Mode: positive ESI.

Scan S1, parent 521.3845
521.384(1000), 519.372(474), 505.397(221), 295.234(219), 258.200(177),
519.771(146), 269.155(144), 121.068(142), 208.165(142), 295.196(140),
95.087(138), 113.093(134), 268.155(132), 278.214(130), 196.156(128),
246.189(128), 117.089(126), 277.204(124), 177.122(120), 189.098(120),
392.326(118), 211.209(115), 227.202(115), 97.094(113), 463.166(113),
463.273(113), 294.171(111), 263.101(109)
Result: Tentative composition C29H54NaO6+. This ion alone may not settle the call. Much of the strong signal is not assigned to this ion. tR 8.0 min.

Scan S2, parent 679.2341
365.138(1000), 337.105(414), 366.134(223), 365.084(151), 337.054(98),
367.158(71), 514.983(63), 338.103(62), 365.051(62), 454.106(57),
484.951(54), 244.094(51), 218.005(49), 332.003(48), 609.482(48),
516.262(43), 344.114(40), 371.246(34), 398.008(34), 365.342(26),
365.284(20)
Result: Formula candidates: C36H39O13+, score 0.23. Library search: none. tR 0.9 min.

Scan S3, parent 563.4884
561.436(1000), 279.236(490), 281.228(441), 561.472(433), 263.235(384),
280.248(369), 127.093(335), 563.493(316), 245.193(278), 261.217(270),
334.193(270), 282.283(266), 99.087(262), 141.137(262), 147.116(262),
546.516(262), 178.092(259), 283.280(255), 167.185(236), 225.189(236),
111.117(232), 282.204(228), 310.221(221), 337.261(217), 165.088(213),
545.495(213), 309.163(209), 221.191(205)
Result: By mass alone: 141.137 C8H17N2+, 111.117 C8H15+. No confident formula. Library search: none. tR 9.3 min.

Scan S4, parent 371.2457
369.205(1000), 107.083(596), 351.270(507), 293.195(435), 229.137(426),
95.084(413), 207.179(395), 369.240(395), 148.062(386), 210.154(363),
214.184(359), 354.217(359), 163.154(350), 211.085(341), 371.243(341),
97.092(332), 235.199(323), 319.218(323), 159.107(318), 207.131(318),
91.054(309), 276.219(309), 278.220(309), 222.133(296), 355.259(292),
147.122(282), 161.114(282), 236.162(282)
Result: By mass alone: 163.154 C6H19N4O+. No confident formula. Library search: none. tR 5.0 min.

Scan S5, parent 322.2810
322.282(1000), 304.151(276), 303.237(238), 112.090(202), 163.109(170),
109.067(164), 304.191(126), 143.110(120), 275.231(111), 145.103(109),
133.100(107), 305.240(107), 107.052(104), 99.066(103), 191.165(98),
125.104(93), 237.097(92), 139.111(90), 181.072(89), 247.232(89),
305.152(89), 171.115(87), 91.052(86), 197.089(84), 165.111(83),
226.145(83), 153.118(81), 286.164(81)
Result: Tentative composition C19H36N3O+. This scan alone may not settle the call. tR 5.2 min.

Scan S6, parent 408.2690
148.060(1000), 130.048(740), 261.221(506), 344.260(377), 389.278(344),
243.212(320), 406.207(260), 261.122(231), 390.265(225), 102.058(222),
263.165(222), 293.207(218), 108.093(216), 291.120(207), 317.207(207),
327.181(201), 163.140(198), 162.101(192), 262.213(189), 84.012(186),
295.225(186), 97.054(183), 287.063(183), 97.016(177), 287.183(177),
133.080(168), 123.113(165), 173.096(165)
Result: Tentative composition C23H38NO5+. This scan alone may not settle the call. tR 5.2 min.

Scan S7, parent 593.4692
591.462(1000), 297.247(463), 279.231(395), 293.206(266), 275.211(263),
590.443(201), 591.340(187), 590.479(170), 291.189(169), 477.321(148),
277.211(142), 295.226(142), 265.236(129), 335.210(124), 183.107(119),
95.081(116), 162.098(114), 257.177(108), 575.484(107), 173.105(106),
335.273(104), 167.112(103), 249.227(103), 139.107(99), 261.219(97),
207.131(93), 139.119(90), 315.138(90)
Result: Tentative composition C36H65O6+. This scan alone may not settle the call. tR 8.6 min.

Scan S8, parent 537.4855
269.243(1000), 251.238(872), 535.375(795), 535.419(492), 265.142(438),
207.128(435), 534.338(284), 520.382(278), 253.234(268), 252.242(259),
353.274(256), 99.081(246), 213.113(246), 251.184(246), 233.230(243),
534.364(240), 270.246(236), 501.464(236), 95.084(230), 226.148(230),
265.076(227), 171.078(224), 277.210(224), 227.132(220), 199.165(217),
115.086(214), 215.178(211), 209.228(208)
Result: Tentative composition C34H65O4+. Much of the strong signal is not assigned to this ion. tR 7.5 min.

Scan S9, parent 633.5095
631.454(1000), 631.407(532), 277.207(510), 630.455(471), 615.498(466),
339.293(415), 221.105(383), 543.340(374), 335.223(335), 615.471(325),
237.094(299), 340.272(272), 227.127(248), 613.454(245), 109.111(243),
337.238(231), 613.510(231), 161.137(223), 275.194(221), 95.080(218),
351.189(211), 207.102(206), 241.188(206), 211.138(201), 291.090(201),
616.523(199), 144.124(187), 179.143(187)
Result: Losses from the precursor: H2O to 615.498, HF to 613.510. No confident formula. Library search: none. tR 8.2 min.

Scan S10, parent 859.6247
430.315(1000), 412.304(990), 413.308(254), 431.320(233), 148.060(210) (C5H10NO4+),
130.049(132) (C5H8NO3+), 265.253(91) (C18H33O+), 432.321(53), 394.295(34), 247.244(32),
414.313(31), 102.056(18), 412.188(17), 149.059(16), 266.256(12),
395.291(10)
Result: Tentative composition C46H87N2O12+. This ion alone may not settle the call. tR 5.6 min.

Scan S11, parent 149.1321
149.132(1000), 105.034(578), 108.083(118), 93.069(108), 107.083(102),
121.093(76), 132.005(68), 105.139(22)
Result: Tentative composition C11H17+. Possibly formed in the source. tR 4.2 min.

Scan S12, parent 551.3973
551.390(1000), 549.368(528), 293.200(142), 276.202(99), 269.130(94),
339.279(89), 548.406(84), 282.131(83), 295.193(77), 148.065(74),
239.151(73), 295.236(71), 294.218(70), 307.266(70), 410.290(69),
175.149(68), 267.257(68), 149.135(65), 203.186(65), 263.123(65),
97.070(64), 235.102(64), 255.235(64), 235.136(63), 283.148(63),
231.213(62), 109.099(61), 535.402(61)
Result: No confident formula. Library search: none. tR 8.2 min.

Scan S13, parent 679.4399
365.131(1000), 337.104(984), 351.213(750), 366.138(468), 353.228(467),
349.200(403), 338.090(210), 677.417(173), 335.197(166), 352.206(162),
369.193(147) (C19H29O7+), 350.204(144), 221.112(103), 367.194(85), 229.078(80),
367.111(78), 676.405(73), 633.405(72) (C34H58NaO9+ loss of C2H6O), 304.188(69), 677.342(69),
269.183(66), 288.147(65), 340.173(65), 513.323(65), 363.174(63),
178.108(62), 402.193(62), 339.122(61)
Result: Ion C36H64NaO10+, likely [2M+Na]+ of C18H32O5; structure open. This ion alone may not settle the call. tR 4.4 min.

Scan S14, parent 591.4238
207.135(1000) (C11H20NaO2+), 298.138(617), 267.153(355), 589.425(343), 251.126(249),
207.106(240), 266.139(228), 295.222(222) (C16H32NaO3+), 165.085(197), 293.216(193),
299.137(156), 177.129(155) (C12H17O+), 275.200(132), 311.225(131) (C18H31O4+), 437.275(131),
277.214(130), 589.483(125), 211.132(115), 195.085(111) (C7H15O6+), 334.204(110),
99.082(108) (C6H11O+), 207.073(106), 423.267(103), 193.119(102) (C10H18NaO2+), 229.189(94),
589.367(93), 83.085(92) (C6H11+), 171.105(92)
Result: Tentative composition C33H60NaO7+. This ion alone may not settle the call. tR 8.7 min.

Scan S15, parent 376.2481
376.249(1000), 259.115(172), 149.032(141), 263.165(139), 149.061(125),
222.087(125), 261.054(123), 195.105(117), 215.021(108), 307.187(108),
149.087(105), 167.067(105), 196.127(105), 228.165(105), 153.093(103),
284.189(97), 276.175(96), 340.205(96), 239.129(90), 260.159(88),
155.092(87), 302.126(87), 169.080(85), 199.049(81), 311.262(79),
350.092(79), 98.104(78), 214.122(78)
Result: No confident formula. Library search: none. tR 3.4 min.

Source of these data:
Organism: Homo sapiens
Acquired on: maXis
Clinical group: deceased
Extract: 80% methanol
Method: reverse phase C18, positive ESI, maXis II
Treatment: decomposition of donor body outdoors
Material: skin swab
Title: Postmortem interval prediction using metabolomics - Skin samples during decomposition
